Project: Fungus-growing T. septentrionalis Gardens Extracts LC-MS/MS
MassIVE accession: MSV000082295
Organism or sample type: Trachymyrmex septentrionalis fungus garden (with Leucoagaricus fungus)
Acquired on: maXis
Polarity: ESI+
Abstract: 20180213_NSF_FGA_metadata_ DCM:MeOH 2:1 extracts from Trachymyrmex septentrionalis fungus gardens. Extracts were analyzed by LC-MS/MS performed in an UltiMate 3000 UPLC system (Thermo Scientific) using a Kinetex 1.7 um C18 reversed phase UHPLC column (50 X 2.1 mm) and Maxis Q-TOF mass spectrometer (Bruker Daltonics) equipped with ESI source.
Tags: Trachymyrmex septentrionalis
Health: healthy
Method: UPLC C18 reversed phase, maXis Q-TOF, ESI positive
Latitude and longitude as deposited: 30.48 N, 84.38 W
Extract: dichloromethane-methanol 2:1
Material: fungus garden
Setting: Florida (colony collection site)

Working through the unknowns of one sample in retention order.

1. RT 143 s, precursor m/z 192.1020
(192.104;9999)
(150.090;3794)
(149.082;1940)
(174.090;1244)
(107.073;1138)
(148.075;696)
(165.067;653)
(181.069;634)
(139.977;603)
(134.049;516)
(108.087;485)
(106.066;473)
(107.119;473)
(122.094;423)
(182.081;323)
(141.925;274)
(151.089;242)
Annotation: Composition C11H14NO2+; not identified further.

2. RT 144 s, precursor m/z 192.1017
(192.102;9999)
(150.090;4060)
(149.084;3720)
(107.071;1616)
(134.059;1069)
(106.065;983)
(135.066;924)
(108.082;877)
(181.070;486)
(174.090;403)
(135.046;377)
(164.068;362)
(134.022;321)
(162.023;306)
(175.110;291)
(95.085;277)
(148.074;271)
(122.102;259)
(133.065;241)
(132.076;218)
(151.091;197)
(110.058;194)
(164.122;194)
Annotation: Composition C11H14NO2+; not identified further. This scan alone may not settle the call.
Peak formulas, by exact mass: 192.102 = C11H14NO2+ (precursor); 150.090 = C9H12NO+ (loss of C2H2O); 149.084 = C9H11NO+•; 133.065 = C9H9O+ (loss of C2H5NO); 108.082 = C7H10N+ (loss of C4H4O2); 106.065 = C7H8N+ (loss of C4H6O2); 95.085 = C7H11+ (loss of C4H3NO2)

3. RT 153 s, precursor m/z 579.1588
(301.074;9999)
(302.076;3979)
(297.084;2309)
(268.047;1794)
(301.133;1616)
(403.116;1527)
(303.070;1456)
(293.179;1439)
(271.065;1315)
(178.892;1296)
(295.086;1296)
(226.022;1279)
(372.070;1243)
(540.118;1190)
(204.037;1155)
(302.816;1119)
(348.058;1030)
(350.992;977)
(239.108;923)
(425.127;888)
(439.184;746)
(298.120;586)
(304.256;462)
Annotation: Tentative composition C36H30NaO2P2+. This scan alone may not settle the call.

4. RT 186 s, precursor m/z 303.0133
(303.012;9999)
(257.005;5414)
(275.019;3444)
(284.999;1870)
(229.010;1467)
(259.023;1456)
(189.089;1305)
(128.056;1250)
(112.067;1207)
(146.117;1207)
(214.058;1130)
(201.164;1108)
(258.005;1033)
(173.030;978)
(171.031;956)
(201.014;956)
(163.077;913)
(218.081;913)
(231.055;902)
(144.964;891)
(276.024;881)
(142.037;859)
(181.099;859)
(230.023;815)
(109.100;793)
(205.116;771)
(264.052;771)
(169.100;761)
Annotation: Tentative composition C14H7O8+.

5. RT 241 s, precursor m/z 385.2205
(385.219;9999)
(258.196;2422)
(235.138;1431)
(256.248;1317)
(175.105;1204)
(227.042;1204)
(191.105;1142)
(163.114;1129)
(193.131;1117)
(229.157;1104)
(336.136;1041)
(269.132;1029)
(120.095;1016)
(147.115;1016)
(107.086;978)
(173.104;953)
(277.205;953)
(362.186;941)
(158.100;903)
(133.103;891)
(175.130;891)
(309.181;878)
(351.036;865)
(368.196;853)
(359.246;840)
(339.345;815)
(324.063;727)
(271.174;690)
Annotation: Mass differences fit NH3 to 368.196. Low-mass fragments fit 107.086 C8H11+.

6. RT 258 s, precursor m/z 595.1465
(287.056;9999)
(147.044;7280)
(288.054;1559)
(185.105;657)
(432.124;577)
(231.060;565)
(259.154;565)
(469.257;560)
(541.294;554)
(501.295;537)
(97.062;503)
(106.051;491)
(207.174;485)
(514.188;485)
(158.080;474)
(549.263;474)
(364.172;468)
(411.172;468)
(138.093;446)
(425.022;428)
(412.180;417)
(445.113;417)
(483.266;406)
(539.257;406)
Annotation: [M+H]+ of C30H26O13; a weak lead is Tiliroside, O=C(C=Cc1ccc(O)cc1)OCC1OC(Oc2c(-c3ccc(O)cc3)oc3cc(O)cc(O)c3c2=O)C(O)C(O)C1O or something close to it. Class: Flavonoids.
Peak formulas, by exact mass: 445.113 = C22H21O10+; 287.056 = C15H11O6+; 147.044 = C9H7O2+

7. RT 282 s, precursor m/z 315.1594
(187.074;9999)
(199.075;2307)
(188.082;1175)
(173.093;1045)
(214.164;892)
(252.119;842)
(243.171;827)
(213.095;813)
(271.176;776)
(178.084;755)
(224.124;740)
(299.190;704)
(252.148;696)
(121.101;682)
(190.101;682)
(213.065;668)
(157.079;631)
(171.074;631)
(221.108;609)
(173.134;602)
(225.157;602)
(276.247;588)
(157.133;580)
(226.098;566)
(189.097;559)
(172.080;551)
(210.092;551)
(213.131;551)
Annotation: C19H23O4+; most likely C19H22O4 as [M+H]+. No structure assigned.

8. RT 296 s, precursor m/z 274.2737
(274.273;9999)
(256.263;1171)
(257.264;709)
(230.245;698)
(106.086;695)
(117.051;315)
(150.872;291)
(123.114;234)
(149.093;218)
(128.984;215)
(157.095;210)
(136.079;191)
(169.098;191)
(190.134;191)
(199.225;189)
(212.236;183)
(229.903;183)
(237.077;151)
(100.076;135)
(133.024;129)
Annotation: Tentative composition C16H36NO2+.

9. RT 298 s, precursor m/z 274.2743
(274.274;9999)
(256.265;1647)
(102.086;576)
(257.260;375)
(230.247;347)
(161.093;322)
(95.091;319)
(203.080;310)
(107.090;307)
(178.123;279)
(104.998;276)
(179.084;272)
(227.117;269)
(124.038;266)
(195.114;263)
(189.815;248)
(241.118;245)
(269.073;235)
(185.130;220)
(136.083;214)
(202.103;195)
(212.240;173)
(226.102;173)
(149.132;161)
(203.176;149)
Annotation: Tentative composition C16H36NO2+.

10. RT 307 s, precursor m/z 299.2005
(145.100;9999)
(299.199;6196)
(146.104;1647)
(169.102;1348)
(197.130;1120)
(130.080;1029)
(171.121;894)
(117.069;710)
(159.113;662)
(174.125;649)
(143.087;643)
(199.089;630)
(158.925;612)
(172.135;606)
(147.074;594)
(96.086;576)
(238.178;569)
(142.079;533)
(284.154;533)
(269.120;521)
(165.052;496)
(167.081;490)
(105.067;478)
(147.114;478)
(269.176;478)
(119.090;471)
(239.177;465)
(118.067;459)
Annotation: Tentative composition C20H27O2+. This scan alone may not settle the call.

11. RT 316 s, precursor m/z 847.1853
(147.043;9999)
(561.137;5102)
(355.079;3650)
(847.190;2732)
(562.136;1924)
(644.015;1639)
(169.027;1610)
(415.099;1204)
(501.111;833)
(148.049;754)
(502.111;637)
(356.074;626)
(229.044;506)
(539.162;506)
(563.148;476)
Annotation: [M+Na]+ of C43H36O17; a weak lead is CC(=O)OC1C(COC(=O)C=Cc2ccc(O)cc2)OC(Oc2c(-c3ccc(O)cc3)oc3cc(O)cc(O)c3c2=O)C(OC(=O)C=Cc2ccc(O)cc2)C1OC(C)=O or something close to it. Class: Flavonoids.
Chance of each structure for C43H36O17 [M+Na]+: CC(=O)OC1C(COC(=O)C=Cc2ccc(O)cc2)OC(Oc2c(-c3ccc(O)cc3)oc3cc(O)cc(O)c3c2=O)C(OC(=O)C=Cc2ccc(O)cc2)C1OC(C)=O (31%); CC(=O)OC1C(Oc2c(-c3ccc(O)cc3)oc3cc(O)cc(O)c3c2=O)OC(COC(=O)C=Cc2ccc(O)cc2)C(OC(=O)C=Cc2ccc(O)cc2)C1OC(C)=O (25%); CC(=O)OCC1OC(Oc2c(-c3ccc(O)cc3)oc3cc(O)cc(O)c3c2=O)C(OC(=O)C=Cc2ccc(O)cc2)C(OC(C)=O)C1OC(=O)C=Cc1ccc(O)cc1 (10%); none of these (34%)
Peak formulas, by exact mass: 847.190 = C43H36NaO17+ (precursor); 169.027 = C9H6NaO2+; 147.043 = C9H7O2+

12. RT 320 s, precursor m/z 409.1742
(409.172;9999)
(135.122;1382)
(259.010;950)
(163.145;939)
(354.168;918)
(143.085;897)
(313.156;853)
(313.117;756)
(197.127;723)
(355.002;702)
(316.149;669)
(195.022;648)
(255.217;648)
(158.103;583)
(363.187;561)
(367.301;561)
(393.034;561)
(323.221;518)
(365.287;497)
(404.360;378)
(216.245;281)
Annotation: Tentative composition C21H26N2NaO5+. This ion alone may not settle the call.

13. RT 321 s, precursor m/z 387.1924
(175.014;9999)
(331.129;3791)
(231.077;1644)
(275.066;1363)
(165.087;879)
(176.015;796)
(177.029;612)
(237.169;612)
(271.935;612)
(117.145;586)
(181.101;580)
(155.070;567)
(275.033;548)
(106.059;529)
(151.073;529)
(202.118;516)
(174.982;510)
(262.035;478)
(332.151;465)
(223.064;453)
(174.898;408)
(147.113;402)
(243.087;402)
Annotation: [M+H]+ of C21H26N2O5; a weak lead is C#CCCCCC(=O)NC(=O)CC(NC(=O)CCc1ccc(C)cc1)C(=O)O or something close to it. This scan alone may not settle the call.
Chance of each structure for C21H26N2O5 [M+H]+: C#CCCCCC(=O)NC(=O)CC(NC(=O)CCc1ccc(C)cc1)C(=O)O (31%); none of these (69%)
Peak formulas, by exact mass: 332.151 = C18H22NO5+ (loss of C3H5N); 331.129 = C17H19N2O5+ (loss of C4H8); 275.066 = C13H11N2O5+; 231.077 = C12H11N2O3+; 181.101 = C14H13+; 177.029 = C8H5N2O3+; 165.087 = C5H13N2O4+; 155.070 = C8H11O3+; 147.113 = C6H15N2O2+

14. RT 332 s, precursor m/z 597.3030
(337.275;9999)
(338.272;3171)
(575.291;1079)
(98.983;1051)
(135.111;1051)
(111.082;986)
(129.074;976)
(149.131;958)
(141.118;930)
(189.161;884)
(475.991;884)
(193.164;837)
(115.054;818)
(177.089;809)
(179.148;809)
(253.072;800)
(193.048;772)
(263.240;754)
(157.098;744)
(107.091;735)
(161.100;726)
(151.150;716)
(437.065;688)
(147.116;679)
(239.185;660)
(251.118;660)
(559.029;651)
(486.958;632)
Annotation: Tentatively the lipid LPI 18:2 (C27H49O12P, [M+H]+).
Peak formulas, by exact mass: 337.275 = C21H37O3+; 253.072 = C12H13O6+; 147.116 = C11H15+; 115.054 = C9H7+

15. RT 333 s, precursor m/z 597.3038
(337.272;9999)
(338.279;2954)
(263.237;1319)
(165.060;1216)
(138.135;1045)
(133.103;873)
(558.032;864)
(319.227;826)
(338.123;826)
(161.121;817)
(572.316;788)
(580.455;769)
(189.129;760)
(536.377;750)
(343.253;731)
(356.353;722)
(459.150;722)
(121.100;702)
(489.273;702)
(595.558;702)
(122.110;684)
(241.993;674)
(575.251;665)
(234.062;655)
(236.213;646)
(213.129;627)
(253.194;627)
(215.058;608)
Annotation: Tentatively the lipid LPI 18:2 (C27H49O12P, [M+H]+).
Peak formulas, by exact mass: 337.272 = C21H37O3+; 319.227 = C20H31O3+; 263.237 = C18H31O+; 213.129 = C15H17O+; 189.129 = C13H17O+; 121.100 = C9H13+

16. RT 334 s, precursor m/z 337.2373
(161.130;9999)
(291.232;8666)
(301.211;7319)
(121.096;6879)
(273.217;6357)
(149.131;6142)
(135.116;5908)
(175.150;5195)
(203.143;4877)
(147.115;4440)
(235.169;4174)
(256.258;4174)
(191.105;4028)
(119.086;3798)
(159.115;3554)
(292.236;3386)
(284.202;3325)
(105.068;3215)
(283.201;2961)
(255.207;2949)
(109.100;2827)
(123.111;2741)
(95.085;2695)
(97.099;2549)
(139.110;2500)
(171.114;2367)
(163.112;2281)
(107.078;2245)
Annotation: Composition C20H33O4+; not identified further. This scan alone may not settle the call. Some main peaks are unassigned, so the spectrum may be mixed.

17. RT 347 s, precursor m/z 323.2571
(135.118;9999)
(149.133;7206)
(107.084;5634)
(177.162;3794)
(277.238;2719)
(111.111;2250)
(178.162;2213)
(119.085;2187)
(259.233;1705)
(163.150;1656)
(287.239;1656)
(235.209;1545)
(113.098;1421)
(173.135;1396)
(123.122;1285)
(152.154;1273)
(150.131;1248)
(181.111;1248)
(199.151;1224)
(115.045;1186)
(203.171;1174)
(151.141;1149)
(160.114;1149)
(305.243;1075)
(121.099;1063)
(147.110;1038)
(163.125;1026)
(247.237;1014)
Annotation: C20H35O3+; most likely C20H34O3 as [M+H]+. No structure assigned. Some main peaks are unassigned, so the spectrum may be mixed.

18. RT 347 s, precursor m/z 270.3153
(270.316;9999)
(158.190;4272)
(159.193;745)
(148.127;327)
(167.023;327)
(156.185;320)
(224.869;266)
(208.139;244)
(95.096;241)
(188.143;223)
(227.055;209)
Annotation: [M]+ of C18H40N; best candidate, uncertain: Dimethyldioctylammonium, CCCCCCCC[N+](C)(C)CCCCCCCC. Class: Organonitrogen compounds.
Chance of each structure for C18H40N [M]+: Dimethyldioctylammonium, CCCCCCCC[N+](C)(C)CCCCCCCC (59%); none of these (41%)
Peak formulas, by exact mass: 270.316 = C18H40N+ (precursor); 158.190 = C10H24N+

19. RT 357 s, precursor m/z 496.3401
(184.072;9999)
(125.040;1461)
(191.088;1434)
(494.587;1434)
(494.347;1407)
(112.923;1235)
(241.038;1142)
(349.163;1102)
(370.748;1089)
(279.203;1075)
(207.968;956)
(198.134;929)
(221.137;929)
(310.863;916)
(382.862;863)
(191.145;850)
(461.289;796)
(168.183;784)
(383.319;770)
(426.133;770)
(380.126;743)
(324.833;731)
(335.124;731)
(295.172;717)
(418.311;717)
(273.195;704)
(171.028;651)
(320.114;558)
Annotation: Tentative composition C24H51NO7P+. Class: Glycerophospholipids.
Peak formulas, by exact mass: 418.311 = C22H45NO4P+ (loss of C2H6O3); 383.319 = C23H43O4+; 184.072 = C5H15NO4P+
